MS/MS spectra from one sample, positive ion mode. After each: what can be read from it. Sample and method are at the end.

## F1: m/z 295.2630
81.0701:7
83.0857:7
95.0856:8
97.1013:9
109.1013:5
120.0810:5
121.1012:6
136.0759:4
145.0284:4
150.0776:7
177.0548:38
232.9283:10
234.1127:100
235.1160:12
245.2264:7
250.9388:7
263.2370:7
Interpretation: Tentative composition C19H35O2+. Much of the strong signal is not assigned to this ion. Retention 1.7 min.

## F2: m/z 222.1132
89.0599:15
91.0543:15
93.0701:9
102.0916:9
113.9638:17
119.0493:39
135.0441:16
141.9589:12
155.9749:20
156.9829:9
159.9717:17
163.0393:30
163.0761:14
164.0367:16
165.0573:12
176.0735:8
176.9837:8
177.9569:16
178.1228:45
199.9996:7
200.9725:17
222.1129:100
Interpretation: The ion is C12H16NO3+. Retention 1.7 min.

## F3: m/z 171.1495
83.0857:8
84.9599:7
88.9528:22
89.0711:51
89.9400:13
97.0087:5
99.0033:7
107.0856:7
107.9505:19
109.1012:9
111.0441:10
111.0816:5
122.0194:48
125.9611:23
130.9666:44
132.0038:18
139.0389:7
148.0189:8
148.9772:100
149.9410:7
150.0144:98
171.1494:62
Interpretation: Tentative composition C9H19N2O+. The call may need more than this one scan. Much of the strong signal is not assigned to this ion. Retention 1.7 min.

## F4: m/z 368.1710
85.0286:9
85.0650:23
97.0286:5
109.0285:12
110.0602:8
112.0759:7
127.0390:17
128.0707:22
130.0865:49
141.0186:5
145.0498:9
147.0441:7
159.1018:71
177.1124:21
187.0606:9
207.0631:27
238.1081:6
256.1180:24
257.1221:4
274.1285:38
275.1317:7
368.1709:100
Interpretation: Tentative composition C18H26NO7+. A better scan would help confirm this. Estimated probability 0.67. Retention 1.7 min.
Peak formulas, by exact mass: 368.1709 C18H26NO7+ (precursor); 274.1285 C12H20NO6+ loss of C6H6O; 256.1180 C12H18NO5+ loss of C6H8O2; 238.1081 C12H16NO4+ loss of C6H10O3; 187.0606 C8H11O5+ loss of C10H15NO2; 177.1124 C8H17O4+ loss of C10H9NO3; 159.1018 C8H15O3+; 147.0441 C9H7O2+; 145.0498 C6H9O4+; 141.0186 C6H5O4+; 130.0865 C6H12NO2+; 128.0707 C6H10NO2+; 127.0390 C6H7O3+; 112.0759 C6H10NO+; 110.0602 C6H8NO+; 109.0285 C6H5O2+; 97.0286 C5H5O2+; 85.0650 C5H9O+; 85.0286 C4H5O2+

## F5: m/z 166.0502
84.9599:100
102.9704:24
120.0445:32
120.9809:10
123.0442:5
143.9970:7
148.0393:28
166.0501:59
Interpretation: Tentative composition C8H8NO3+. May be an in-source fragment. Much of the strong signal is not assigned to this ion. Retention 1.7 min.

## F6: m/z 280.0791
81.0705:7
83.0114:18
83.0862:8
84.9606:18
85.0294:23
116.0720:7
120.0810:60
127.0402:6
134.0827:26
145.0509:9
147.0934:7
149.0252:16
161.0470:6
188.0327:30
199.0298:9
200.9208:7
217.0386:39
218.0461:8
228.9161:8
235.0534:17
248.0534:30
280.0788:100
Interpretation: Tentative composition C11H15NNaO6+. A better scan would help confirm this. Estimated probability 0.76. Retention 1.7 min.
Peak formulas, by exact mass: 280.0788 C11H15NNaO6+ (precursor); 248.0534 C10H11NNaO5+ loss of CH4O; 188.0327 C8H7NNaO3+ loss of C3H8O3; 161.0470 C9H7NO2+•; 127.0402 C7H6NNa+•; 120.0810 C8H10N+ loss of C3H5NaO6; 85.0294 C4H5O2+ loss of C7H10NNaO4; 83.0862 C6H11+ loss of C5H4NNaO6; 81.0705 C6H9+ loss of C5H6NNaO6

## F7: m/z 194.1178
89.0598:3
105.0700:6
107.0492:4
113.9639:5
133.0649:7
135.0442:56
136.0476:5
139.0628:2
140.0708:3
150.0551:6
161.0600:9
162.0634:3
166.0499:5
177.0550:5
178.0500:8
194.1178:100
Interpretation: Ion C11H16NO2+, likely [M+H]+ of C11H15NO2; structure open. Estimated probability 0.80. Retention 1.7 min.
Peak formulas, by exact mass: 194.1178 C11H16NO2+ (precursor); 150.0551 C8H8NO2+ loss of C3H8; 140.0708 C7H10NO2+ loss of C4H6; 135.0442 C8H7O2+ loss of C3H9N; 133.0649 C9H9O+ loss of C2H7NO; 107.0492 C7H7O+ loss of C4H9NO; 105.0700 C8H9+ loss of C3H7NO2

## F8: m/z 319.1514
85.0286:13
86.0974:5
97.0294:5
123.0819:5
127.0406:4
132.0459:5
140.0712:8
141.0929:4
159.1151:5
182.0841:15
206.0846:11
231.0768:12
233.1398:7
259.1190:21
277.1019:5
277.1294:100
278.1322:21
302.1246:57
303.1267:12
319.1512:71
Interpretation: Tentative composition C14H19N6O3+. Estimated probability 0.77. Retention 1.7 min.
Peak formulas, by exact mass: 319.1512 C14H19N6O3+ (precursor); 302.1246 C14H16N5O3+ loss of NH3; 277.1294 C13H17N4O3+ loss of CH2N2; 259.1190 C13H15N4O2+ loss of CH4N2O; 233.1398 C12H17N4O+ loss of C2H2N2O2; 231.0768 C12H11N2O3+ loss of C2H8N4; 182.0841 C12H10N2+•; 140.0712 C7H10NO2+ loss of C7H9N5O; 97.0294 C5H5O2+; 86.0974 C5H12N+; 85.0286 C4H5O2+

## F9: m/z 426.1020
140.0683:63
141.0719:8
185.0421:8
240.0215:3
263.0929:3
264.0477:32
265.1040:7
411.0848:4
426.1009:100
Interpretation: Tentative composition C16H21NNaO11+. A better scan would help confirm this. Estimated probability 0.72. Retention 1.7 min.
Peak formulas, by exact mass: 426.1009 C16H21NNaO11+ (precursor); 265.1040 C12H18NaO5+ loss of C4H3NO6; 264.0477 C10H11NNaO6+ loss of C6H10O5; 263.0929 C14H15O5+ loss of C2H6NNaO6; 185.0421 C6H10NaO5+; 140.0683 C5H11NNaO2+

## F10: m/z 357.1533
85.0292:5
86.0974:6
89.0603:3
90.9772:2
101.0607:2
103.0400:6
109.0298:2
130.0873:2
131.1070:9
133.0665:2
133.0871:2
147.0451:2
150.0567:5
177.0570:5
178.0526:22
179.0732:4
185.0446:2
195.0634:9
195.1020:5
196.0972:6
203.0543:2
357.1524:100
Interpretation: Small ions: 131.1070 C7H15O2+, 89.0603 C4H9O2+, 85.0292 C4H5O2+. No confident formula. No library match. Retention 1.8 min.

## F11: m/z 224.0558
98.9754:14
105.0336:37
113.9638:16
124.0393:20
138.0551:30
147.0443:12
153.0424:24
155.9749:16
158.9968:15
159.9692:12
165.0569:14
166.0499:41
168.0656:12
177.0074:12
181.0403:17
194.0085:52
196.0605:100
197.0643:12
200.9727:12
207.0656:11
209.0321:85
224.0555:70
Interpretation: Ion C10H10NO5+, likely [M+H]+ of C10H9NO5; structure open. Estimated probability 0.79. Retention 1.8 min.
Peak formulas, by exact mass: 224.0555 C10H10NO5+ (precursor); 209.0321 C9H7NO5+•; 196.0605 C9H10NO4+ loss of CO; 168.0656 C8H10NO3+ loss of C2O2; 166.0499 C8H8NO3+ loss of C2H2O2; 153.0424 C7H7NO3+•; 147.0443 C9H7O2+ loss of CH3NO3; 138.0551 C7H8NO2+ loss of C3H2O3; 124.0393 C6H6NO2+ loss of C4H4O3; 105.0336 C7H5O+ loss of C3H5NO4

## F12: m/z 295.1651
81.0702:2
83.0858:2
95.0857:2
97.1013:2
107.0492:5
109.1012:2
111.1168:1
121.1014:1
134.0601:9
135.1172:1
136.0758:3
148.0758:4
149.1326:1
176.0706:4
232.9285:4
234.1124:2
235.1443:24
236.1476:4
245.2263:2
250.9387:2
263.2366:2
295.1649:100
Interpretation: [M+H]+ of C15H22N2O4; a weak lead is H-Tyr-Leu-OH, CC(C)CC(NC(=O)C(N)Cc1ccc(O)cc1)C(=O)O or something close to it. Likely class: Carboxylic acids and derivatives. A better scan would help confirm this. Estimated probability 0.54. Retention 1.8 min.
Chance of each structure for C15H22N2O4 [M+H]+: H-Tyr-Leu-OH, CC(C)CC(NC(=O)C(N)Cc1ccc(O)cc1)C(=O)O: 17%; H-Tyr-Ile-OH, CCC(C)C(NC(=O)C(N)Cc1ccc(O)cc1)C(=O)O: 8%; CCCCC(NC(=O)C(N)Cc1ccc(O)cc1)C(=O)O: 4%; not listed: 71%
Peak formulas, by exact mass: 295.1649 C15H23N2O4+ (precursor); 235.1443 C13H19N2O2+ loss of C2H4O2; 234.1124 C13H16NO3+ loss of C2H7NO; 176.0706 C10H10NO2+ loss of C5H13NO2; 149.1326 C11H17+ loss of C4H6N2O4; 148.0758 C9H10NO+ loss of C6H13NO3; 136.0758 C8H10NO+ loss of C7H13NO3; 135.1172 C10H15+ loss of C5H8N2O4; 134.0601 C8H8NO+ loss of C7H15NO3; 121.1014 C9H13+ loss of C6H10N2O4; 111.1168 C8H15+ loss of C7H8N2O4; 109.1012 C8H13+ loss of C7H10N2O4; 107.0492 C7H7O+ loss of C8H16N2O3; 97.1013 C7H13+ loss of C8H10N2O4; 95.0857 C7H11+; 83.0858 C6H11+; 81.0702 C6H9+

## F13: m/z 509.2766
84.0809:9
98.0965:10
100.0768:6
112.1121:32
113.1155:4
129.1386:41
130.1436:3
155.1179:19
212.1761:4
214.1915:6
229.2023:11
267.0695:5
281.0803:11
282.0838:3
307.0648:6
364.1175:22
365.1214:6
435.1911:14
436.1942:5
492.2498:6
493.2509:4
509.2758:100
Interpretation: Ion C28H37N4O5+, likely [M+H]+ of C28H36N4O5; structure open. Estimated probability 0.81. Retention 1.8 min.
Peak formulas, by exact mass: 509.2758 C28H37N4O5+ (precursor); 492.2498 C28H34N3O5+ loss of NH3; 435.1911 C25H27N2O5+ loss of C3H10N2; 364.1175 C21H18NO5+ loss of C7H19N3; 281.0803 C17H13O4+; 229.2023 C11H25N4O+; 214.1915 C11H24N3O+; 212.1761 C11H22N3O+; 155.1179 C8H15N2O+; 129.1386 C7H17N2+; 112.1121 C7H14N+; 98.0965 C6H12N+; 84.0809 C5H10N+

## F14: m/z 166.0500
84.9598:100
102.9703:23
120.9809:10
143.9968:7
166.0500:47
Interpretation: Likely calcium adduct ion: CaC2H12N3O3+. Estimated probability 0.59. Retention 1.8 min.

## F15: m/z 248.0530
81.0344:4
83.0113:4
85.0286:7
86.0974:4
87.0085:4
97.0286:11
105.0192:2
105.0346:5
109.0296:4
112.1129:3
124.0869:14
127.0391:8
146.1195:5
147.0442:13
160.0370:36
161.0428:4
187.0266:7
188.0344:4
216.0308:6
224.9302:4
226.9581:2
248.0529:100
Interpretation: Ion C10H11NNaO5+, likely [M+Na]+ of C10H11NO5; structure open. This ion alone may not settle the call. Estimated probability 0.89. Retention 1.8 min.
Peak formulas, by exact mass: 248.0529 C10H11NNaO5+ (precursor); 188.0344 C10H6NO3+ loss of H5NaO2; 160.0370 C7H7NNaO2+ loss of C3H4O3; 147.0442 C9H7O2+ loss of CH4NNaO3; 127.0391 C6H7O3+ loss of C4H4NNaO2; 105.0192 C3H5O4+ loss of C7H6NNaO; 97.0286 C5H5O2+ loss of C5H6NNaO3; 87.0085 C3H3O3+ loss of C7H8NNaO2; 85.0286 C4H5O2+ loss of C6H6NNaO3; 83.0113 C2H4NaO2+ loss of C8H7NO3; 81.0344 C5H5O+ loss of C5H6NNaO4

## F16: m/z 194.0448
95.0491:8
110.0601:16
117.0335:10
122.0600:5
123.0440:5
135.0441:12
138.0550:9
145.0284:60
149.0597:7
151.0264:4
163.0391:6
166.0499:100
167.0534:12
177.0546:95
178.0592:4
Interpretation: The ion is C9H8NO4+. May be an in-source fragment. Retention 1.9 min.

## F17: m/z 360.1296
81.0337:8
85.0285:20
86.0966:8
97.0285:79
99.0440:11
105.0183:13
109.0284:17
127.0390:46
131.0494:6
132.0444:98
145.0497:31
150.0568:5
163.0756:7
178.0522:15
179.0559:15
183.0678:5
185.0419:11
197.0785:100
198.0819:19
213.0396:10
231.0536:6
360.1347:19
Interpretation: Tentative composition C15H22NO9+. Estimated probability 0.88. Retention 1.9 min.
Peak formulas, by exact mass: 213.0396 C9H9O6+ loss of C6H13NO3; 179.0559 C6H11O6+ loss of C9H11NO3; 163.0756 C10H11O2+ loss of C5H11NO7; 145.0497 C6H9O4+; 131.0494 C9H7O+; 127.0390 C6H7O3+; 109.0284 C6H5O2+; 105.0183 C3H5O4+; 99.0440 C5H7O2+; 97.0285 C5H5O2+; 85.0285 C4H5O2+; 81.0337 C5H5O+

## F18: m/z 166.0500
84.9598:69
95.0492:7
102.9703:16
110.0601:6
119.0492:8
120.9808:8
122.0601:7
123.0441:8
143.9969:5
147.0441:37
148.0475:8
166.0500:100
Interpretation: The ion is C8H8NO3+. May be an in-source fragment. Much of the strong signal is not assigned to this ion. Retention 1.9 min.

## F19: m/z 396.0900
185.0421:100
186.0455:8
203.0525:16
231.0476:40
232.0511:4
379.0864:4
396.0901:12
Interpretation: Likely DIMBOA + O-Hex, COc1ccc2c(c1)OC(OC1OC(CO)C(O)C(O)C1O)C(=O)N2O or a close isomer (C15H19NO10, [M+Na]+). Estimated probability 0.86. Retention 2.0 min.
Chance of each structure for C15H19NO10 [M+Na]+: DIMBOA + O-Hex, COc1ccc2c(c1)OC(OC1OC(CO)C(O)C(O)C1O)C(=O)N2O: 86%; not listed: 14%
Peak formulas, by exact mass: 396.0901 C15H19NNaO10+ (precursor); 231.0476 C7H12NaO7+ loss of C8H7NO3; 203.0525 C6H12NaO6+ loss of C9H7NO4; 185.0421 C6H10NaO5+

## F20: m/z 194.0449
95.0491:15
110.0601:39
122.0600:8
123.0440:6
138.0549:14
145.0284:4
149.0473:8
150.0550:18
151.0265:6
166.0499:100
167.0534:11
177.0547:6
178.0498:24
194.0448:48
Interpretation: The ion is C9H8NO4+. Estimated probability 1.00. Retention 2.1 min.
Chance of each structure for C9H9NO5 [M+H-H2O]+: DIMBOA, COc1ccc2c(c1)OC(O)C(=O)N2O: 30%; not listed: 70%
Peak formulas, by exact mass: 194.0448 C9H8NO4+ (precursor); 166.0499 C8H8NO3+ loss of CO; 150.0550 C8H8NO2+ loss of CO2; 138.0549 C7H8NO2+ loss of C2O2; 123.0440 C7H7O2+ loss of C2HNO2; 122.0600 C7H8NO+ loss of C2O3; 110.0601 C6H8NO+ loss of C3O3; 95.0491 C6H7O+ loss of C3HNO3

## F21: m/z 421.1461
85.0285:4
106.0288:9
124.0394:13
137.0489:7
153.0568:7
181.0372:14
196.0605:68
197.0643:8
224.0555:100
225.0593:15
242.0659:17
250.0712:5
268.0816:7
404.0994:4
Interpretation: Likely COc1ccc2c(c1OC)OC(OC1OC(CO)C(O)C(O)C1O)C(=O)N2O or a close isomer (C16H21NO11, [M+NH4]+). Likely class: Organooxygen compounds. Estimated probability 0.71. Retention 2.1 min.
Chance of each structure for C16H21NO11 [M+NH4]+: COc1ccc2c(c1OC)OC(OC1OC(CO)C(O)C(O)C1O)C(=O)N2O: 71%; not listed: 29%
Peak formulas, by exact mass: 268.0816 C12H14NO6+ loss of C4H11NO5; 242.0659 C10H12NO6+ loss of C6H13NO5; 224.0555 C10H10NO5+ loss of C6H15NO6; 196.0605 C9H10NO4+; 181.0372 C8H7NO4+•; 124.0394 C6H6NO2+; 106.0288 C6H4NO+; 85.0285 C4H5O2+

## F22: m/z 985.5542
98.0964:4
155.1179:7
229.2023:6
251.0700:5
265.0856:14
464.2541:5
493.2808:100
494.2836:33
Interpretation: Tentative composition C56H73N8O8+. Estimated probability 0.62. Retention 2.1 min.
Peak formulas, by exact mass: 251.0700 C16H11O3+; 229.2023 C11H25N4O+; 155.1179 C8H15N2O+; 98.0964 C6H12N+

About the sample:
Source: Zea mays with Bacillus subtilis
Instrument: Q-Exactive
Preparation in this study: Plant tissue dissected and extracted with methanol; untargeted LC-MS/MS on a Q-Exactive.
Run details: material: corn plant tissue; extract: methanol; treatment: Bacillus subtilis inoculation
Data set: Corn-Bacillus Interaction V
